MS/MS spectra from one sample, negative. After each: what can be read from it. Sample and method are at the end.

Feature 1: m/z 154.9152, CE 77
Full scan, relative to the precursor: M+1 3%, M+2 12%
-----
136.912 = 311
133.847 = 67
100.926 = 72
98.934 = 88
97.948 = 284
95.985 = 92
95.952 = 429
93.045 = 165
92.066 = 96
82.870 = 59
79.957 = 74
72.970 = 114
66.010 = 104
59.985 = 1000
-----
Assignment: Reads as inorganic or metal-containing ion. RT = 18.8 min

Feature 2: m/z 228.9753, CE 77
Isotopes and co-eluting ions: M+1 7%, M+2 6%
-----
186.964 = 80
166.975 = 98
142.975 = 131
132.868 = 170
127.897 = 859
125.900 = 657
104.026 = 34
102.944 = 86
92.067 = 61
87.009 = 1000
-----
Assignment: Reads as inorganic or metal-containing ion. RT = 18.8 min

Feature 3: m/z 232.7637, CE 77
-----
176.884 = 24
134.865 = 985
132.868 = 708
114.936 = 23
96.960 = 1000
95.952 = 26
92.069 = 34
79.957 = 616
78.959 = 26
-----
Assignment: Reads as inorganic or metal-containing ion. RT = 18.8 min

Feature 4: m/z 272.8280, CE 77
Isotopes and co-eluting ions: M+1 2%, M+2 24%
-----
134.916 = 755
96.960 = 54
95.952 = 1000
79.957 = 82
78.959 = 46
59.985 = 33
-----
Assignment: Reads as inorganic or metal-containing ion. RT = 18.8 min

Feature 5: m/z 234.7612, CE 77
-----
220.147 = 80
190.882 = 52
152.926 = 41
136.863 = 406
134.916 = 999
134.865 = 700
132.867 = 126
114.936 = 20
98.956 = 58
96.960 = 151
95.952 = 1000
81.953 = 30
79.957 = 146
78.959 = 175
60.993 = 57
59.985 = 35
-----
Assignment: Reads as inorganic or metal-containing ion. RT = 18.8 min

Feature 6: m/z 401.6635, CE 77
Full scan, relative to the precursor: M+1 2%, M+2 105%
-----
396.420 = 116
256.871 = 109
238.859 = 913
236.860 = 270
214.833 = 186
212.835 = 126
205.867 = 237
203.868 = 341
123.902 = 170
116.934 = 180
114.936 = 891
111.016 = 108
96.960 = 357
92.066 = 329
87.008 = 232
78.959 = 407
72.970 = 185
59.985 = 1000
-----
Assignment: Reads as inorganic or metal-containing ion. RT = 18.8 min

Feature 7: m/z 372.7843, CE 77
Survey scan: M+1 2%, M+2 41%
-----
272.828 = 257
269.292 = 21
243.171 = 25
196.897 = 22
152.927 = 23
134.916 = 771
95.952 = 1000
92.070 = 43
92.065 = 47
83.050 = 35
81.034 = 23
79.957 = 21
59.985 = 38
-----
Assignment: Reads as inorganic or metal-containing ion. RT = 18.8 min

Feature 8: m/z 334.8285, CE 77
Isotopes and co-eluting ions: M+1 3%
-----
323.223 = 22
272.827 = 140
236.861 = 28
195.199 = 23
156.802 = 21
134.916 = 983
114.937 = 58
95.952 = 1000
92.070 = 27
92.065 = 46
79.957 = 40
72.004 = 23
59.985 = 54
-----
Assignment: Reads as inorganic or metal-containing ion. RT = 18.8 min

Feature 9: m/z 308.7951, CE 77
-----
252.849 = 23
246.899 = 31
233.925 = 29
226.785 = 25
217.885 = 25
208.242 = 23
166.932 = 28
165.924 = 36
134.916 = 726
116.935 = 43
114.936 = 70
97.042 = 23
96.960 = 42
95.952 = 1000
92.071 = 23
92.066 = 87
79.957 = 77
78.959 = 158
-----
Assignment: Reads as inorganic or metal-containing ion. RT = 18.8 min

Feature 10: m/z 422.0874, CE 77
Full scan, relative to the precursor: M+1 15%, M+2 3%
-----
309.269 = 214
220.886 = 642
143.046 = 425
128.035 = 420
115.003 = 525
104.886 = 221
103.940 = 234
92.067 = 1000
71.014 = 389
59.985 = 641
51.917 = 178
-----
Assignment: Unassigned. RT = 18.8 min

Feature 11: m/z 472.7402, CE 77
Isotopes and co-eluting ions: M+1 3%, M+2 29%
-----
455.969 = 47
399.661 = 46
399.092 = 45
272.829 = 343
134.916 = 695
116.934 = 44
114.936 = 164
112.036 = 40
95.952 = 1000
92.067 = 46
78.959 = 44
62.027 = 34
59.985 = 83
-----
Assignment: Reads as inorganic or metal-containing ion. RT = 18.8 min

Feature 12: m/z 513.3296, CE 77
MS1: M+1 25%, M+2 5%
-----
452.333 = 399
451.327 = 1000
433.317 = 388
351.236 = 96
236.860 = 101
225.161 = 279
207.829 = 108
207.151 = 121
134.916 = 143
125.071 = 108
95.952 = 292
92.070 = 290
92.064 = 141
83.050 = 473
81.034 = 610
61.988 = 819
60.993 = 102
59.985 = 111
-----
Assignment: No annotation. RT = 18.8 min

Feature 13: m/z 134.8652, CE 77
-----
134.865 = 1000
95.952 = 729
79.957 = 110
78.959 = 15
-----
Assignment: Reads as inorganic or metal-containing ion. RT = 18.8 min

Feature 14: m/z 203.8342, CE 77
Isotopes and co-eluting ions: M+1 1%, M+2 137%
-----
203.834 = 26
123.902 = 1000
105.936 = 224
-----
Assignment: Reads as inorganic or metal-containing ion. RT = 18.8 min

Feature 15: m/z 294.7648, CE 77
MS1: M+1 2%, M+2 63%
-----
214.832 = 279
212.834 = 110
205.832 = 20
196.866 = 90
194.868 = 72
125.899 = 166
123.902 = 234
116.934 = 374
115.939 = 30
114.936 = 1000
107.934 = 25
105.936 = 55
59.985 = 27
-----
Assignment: Reads as inorganic or metal-containing ion. RT = 18.8 min

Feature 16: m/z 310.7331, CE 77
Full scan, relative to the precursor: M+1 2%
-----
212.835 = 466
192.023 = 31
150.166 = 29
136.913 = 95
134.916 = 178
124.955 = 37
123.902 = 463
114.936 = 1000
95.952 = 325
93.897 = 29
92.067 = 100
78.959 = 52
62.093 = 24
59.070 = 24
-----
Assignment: Reads as inorganic or metal-containing ion. RT = 18.9 min

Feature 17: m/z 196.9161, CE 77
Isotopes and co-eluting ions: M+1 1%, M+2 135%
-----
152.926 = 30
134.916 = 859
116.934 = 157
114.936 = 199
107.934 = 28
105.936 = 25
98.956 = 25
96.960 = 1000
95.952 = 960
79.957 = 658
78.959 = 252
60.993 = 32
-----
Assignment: Reads as inorganic or metal-containing ion. RT = 18.9 min

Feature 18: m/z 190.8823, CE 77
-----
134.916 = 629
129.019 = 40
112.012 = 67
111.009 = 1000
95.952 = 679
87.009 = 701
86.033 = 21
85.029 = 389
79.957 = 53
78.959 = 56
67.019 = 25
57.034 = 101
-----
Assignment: Not annotated. The spectrum may be mixed. RT = 18.9 min

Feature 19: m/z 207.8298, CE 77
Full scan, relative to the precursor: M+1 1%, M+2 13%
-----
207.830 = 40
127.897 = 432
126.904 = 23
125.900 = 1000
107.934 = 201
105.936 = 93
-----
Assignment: Reads as inorganic or metal-containing ion. RT = 18.9 min

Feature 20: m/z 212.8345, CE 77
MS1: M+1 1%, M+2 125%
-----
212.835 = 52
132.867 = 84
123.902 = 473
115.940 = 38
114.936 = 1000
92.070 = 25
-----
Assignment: Reads as inorganic or metal-containing ion. RT = 19.0 min

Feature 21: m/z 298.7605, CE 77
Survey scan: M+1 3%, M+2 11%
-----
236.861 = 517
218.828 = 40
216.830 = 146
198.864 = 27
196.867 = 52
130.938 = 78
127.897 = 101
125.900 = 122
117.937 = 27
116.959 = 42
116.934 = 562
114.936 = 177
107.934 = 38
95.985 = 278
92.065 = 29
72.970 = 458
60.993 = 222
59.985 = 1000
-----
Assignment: Reads as inorganic or metal-containing ion. RT = 19.0 min

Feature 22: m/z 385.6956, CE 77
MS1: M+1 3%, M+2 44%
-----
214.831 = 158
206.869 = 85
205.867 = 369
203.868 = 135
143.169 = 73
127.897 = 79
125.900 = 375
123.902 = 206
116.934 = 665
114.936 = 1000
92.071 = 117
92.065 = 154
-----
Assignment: Reads as inorganic or metal-containing ion. RT = 19.0 min

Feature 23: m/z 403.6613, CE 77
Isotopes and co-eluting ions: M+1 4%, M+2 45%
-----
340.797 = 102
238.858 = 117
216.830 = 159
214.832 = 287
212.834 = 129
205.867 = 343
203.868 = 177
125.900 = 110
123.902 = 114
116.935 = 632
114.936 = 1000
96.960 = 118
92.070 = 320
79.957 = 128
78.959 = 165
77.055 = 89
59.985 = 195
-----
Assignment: Reads as inorganic or metal-containing ion. RT = 19.0 min

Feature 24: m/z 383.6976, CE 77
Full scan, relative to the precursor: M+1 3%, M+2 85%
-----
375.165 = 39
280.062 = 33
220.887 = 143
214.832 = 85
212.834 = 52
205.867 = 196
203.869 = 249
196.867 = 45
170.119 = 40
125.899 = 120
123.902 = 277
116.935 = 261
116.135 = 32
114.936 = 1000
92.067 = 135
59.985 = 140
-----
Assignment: Reads as inorganic or metal-containing ion. RT = 19.0 min

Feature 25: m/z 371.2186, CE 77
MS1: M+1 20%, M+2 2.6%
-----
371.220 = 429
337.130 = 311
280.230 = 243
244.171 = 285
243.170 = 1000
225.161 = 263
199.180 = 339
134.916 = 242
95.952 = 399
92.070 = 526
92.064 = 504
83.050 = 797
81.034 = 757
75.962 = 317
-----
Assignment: Tentatively O=C(O)CCCCC(=O)NCCCCCCNC(=O)CCCCC(=O)O or a related isomer (C18H32N2O6, [M-H]-). RT = 19.0 min.
Peaks: 81.034: C5H5O- | 83.050: C5H7O- | 199.180: C11H23N2O- (loss of C7H8O5) | 225.161: C12H21N2O2- (loss of C6H10O4) | 243.170: C12H23N2O3- (loss of C6H8O3) | 371.220: C18H31N2O6- precursor
Ranked candidates for C18H32N2O6 [M-H]-: O=C(O)CCCCC(=O)NCCCCCCNC(=O)CCCCC(=O)O: 0.43 | other: 0.57

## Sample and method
Mass spectrometer: Thermo Q Exactive Orbitrap
Study design: Ovarian cancer cell lines OVCAR-5 and CaOV3 and their carboplatin-resistant derivatives were compared by untargeted metabolomics to find features of chemoresistance. Media-only controls, extraction blanks and pooled QCs were also run.
Sample: run type: pooled QC; method: MS/MS negative mode; material: Cultured cells; chromatography: HILIC; SeQuant ZIC-pHILIC (150 x 4.2 mm, 5 um)
Project: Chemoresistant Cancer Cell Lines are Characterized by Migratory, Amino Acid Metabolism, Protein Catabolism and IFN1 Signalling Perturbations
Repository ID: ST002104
